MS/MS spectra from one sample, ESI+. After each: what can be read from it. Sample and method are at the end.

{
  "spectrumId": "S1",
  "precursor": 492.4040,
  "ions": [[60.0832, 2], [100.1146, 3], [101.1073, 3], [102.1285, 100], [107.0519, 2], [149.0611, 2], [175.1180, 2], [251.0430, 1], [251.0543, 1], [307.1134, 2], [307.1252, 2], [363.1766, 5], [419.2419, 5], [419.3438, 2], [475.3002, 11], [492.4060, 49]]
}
Best ion formula, uncertain: C30H54NO4+. This scan alone may not settle the call. Retention 8.1 min.

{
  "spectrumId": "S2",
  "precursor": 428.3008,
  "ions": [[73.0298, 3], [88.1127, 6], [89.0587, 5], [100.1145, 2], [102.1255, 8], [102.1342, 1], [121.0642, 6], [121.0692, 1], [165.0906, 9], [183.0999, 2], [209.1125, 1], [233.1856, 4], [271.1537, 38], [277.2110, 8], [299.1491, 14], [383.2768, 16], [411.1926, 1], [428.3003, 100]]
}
Formula candidates: C23H42NO6+ 0.55. Assuming C23H42NO6+: peaks explained: 383.2768 C22H39O5+, 299.1491 C15H23O6+, 271.1537 C14H23O5+, 165.0906 C10H13O2+, 121.0642 C8H9O+, 73.0298 C3H5O2+. Retention 7.7 min.

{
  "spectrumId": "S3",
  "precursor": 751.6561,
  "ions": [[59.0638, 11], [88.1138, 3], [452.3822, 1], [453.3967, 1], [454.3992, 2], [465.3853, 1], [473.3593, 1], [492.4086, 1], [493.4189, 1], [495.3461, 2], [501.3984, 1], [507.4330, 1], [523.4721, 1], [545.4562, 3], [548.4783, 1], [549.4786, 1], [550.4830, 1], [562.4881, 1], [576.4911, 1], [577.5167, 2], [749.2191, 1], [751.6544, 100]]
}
The ion is C45H87N2O6+. This ion alone may not settle the call. Retention 9.2 min.

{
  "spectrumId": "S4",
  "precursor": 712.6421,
  "ions": [[59.0622, 1], [74.1040, 1], [83.0870, 2], [88.1136, 3], [100.1127, 4], [101.1135, 3], [102.1280, 44], [103.8606, 1], [312.2462, 1], [383.3114, 1], [411.3210, 3], [439.3351, 2], [439.3755, 3, "C27H51O4+"], [467.3768, 2], [579.5045, 2], [579.5407, 3], [605.5643, 2], [652.4862, 3], [712.6400, 100, "C43H86NO6+ precursor"]]
}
Best ion formula, uncertain: C43H86NO6+. This scan alone may not settle the call. Retention 8.3 min.

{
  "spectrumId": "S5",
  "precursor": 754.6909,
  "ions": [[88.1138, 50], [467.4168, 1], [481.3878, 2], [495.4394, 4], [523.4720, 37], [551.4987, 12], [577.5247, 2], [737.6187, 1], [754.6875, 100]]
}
The ion is C46H92NO6+. This scan alone may not settle the call. Retention 9.1 min.

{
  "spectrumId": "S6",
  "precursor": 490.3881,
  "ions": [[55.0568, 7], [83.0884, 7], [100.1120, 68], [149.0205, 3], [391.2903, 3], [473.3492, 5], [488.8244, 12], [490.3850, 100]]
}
By mass alone: 100.1120 C6H14N+. Formula candidates: C30H52NO4+ 0.22. Retention 7.8 min.

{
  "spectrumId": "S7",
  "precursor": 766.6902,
  "ions": [[60.0828, 1], [88.1128, 1], [100.1117, 4], [101.1060, 1], [101.1172, 1], [102.1284, 45], [184.0724, 5], [383.3141, 1], [493.3774, 1], [493.4251, 2, "C31H57O4+"], [519.4446, 1], [521.4521, 1], [549.4756, 1], [551.5089, 1], [563.5463, 1], [577.4993, 1], [577.5258, 2], [579.5337, 2, "C37H71O4+"], [580.5646, 1], [581.5453, 6], [707.4814, 1], [766.6882, 100, "C47H92NO6+ precursor"]]
}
Best ion formula, uncertain: C47H92NO6+. This scan alone may not settle the call. Retention 8.8 min.

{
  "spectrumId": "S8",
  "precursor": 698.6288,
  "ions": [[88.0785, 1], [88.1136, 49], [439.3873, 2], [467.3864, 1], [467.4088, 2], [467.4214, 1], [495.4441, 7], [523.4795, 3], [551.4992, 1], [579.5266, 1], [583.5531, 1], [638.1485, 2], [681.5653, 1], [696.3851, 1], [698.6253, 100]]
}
The ion is C42H84NO6+. This scan alone may not settle the call. Retention 8.3 min.

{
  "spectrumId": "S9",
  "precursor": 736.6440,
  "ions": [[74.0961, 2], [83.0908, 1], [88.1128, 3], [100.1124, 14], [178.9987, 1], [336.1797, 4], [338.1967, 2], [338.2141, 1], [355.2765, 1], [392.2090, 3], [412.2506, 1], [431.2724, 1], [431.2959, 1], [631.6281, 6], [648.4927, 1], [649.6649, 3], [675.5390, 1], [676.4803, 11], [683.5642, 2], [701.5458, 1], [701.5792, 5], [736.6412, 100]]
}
Best ion formula, uncertain: C45H86NO6+. This scan alone may not settle the call. Retention 8.4 min.

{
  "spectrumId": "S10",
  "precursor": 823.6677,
  "ions": [[600.6221, 1], [640.5995, 10], [764.5936, 18, "C43H84NNaO6P+"], [823.6641, 100, "C46H93N2NaO6P+ precursor"]]
}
Probably SM 41:1;O2, C46H93N2O6P, as [M+Na]+. Retention 8.2 min.

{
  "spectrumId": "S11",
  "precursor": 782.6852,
  "ions": [[184.0744, 6], [253.2158, 1], [313.2678, 2], [435.3405, 1], [437.3596, 4, "C27H49O4+"], [467.4105, 10, "C29H55O4+"], [485.3730, 1], [491.4066, 1], [495.4420, 18, "C31H59O4+"], [509.4191, 25, "C31H57O5+"], [523.4725, 14, "C33H63O4+"], [537.4497, 31, "C33H61O5+"], [551.5007, 2, "C35H67O4+"], [565.4788, 25, "C35H65O5+"], [577.5343, 1], [579.5162, 1], [593.5152, 10, "C37H69O5+"], [599.4919, 3, "C35H67O7+"], [722.5366, 2], [765.5914, 1], [765.6600, 7, "C47H89O7+"], [782.6833, 100, "C47H92NO7+ precursor"]]
}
Best ion formula, uncertain: C47H92NO7+. Retention 8.7 min.

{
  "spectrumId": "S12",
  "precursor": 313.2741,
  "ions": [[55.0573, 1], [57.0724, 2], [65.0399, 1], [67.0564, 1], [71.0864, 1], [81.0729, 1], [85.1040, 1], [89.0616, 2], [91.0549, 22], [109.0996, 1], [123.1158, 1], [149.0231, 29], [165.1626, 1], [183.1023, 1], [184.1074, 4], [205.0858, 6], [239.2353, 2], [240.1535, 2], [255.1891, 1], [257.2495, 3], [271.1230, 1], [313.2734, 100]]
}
The ion is C19H37O3+. This scan alone may not settle the call. Retention 7.9 min.

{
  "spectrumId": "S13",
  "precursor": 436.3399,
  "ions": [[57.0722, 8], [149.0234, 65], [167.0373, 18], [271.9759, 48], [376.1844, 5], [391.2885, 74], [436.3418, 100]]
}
The ion is C26H46NO4+. This scan alone may not settle the call. Retention 7.8 min.

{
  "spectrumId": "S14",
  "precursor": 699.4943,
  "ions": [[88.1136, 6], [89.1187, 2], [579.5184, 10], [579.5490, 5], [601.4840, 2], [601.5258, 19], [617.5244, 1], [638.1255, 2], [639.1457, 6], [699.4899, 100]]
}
The ion is C37H73NaO8P+. This scan alone may not settle the call. Retention 8.2 min.

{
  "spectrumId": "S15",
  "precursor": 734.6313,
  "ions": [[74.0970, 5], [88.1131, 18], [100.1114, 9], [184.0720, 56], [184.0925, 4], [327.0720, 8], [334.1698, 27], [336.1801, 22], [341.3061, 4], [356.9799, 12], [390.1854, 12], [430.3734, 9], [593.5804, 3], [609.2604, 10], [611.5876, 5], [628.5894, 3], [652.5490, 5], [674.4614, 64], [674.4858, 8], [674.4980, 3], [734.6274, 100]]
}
By mass alone: 100.1114 C6H14N+, 88.1131 C5H14N+, 74.0970 C4H12N+. Retention 8.1 min.

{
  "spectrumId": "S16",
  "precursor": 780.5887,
  "ions": [[118.1225, 1], [294.3172, 1], [307.2997, 2], [358.3187, 1], [389.3049, 45, "C25H41O3+"], [392.2919, 21, "C20H43NO4P+"], [466.3283, 1], [512.3145, 3, "C27H47NO6P+"], [639.5692, 14, "C43H75O3+"], [721.4810, 1], [762.5764, 1], [778.0819, 1], [780.5879, 100, "C45H83NO7P+ precursor"]]
}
Tentatively the lipid PE O-40:5 (C45H82NO7P, [M+H]+). Retention 7.6 min.

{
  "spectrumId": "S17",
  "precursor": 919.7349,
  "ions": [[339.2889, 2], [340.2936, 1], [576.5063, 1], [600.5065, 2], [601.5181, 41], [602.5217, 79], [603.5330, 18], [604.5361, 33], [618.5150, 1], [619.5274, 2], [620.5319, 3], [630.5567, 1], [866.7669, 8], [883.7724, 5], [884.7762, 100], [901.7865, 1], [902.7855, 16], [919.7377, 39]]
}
The ion is C57H100NaO7+. This ion alone may not settle the call. Retention 9.4 min.

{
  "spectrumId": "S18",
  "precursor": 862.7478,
  "ions": [[261.2218, 1], [279.2312, 2], [517.4227, 1], [523.4731, 2], [547.4708, 8, "C35H63O4+"], [549.4878, 40, "C35H65O4+"], [551.5015, 4, "C35H67O4+"], [561.4501, 2], [563.4665, 40, "C35H63O5+"], [565.4816, 13, "C35H65O5+"], [573.4877, 1], [575.5029, 24, "C37H67O4+"], [577.5181, 12, "C37H69O4+"], [589.4823, 72, "C37H65O5+"], [591.4977, 27, "C37H67O5+"], [599.5013, 1], [603.5312, 3, "C39H71O4+"], [617.5123, 30, "C39H69O5+"], [619.5261, 1], [827.7126, 3, "C53H95O6+"], [845.7227, 32, "C53H97O7+"], [862.7460, 100, "C53H100NO7+ precursor"]]
}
Ion C53H100NO7+, likely [M+NH4]+ of C53H96O7; structure open. Class: Glycerolipids. Retention 9.3 min.

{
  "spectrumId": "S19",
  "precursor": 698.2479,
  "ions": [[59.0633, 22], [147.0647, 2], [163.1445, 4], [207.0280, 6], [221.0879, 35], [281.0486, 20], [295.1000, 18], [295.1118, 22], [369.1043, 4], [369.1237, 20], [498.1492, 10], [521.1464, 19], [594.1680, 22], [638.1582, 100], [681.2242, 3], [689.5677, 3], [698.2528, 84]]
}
Reads as siloxane background ion. This scan alone may not settle the call. Retention 8.7 min.

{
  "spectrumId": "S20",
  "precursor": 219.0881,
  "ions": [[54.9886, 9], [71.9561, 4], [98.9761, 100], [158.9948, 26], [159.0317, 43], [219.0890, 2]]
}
Reads as metal adduct ion. Retention 7.8 min.

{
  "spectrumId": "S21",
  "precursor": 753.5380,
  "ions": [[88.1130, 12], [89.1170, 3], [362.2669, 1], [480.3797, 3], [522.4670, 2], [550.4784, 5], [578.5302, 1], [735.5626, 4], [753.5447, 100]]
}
Best ion formula, uncertain: C45H78KO6+. This ion alone may not settle the call. Retention 8.7 min.

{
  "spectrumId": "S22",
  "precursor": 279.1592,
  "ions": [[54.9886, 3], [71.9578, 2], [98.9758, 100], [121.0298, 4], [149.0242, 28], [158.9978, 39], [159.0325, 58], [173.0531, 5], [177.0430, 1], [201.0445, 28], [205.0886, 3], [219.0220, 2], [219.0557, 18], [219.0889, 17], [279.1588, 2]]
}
Reads as calcium adduct ion (CaC10H27N2O4+). Retention 7.9 min.

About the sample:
Sample origin: Homo sapiens
Treatment: before acute exercise
Material: subcutaneous adipose tissue
Method: QTOF positive mode
Project: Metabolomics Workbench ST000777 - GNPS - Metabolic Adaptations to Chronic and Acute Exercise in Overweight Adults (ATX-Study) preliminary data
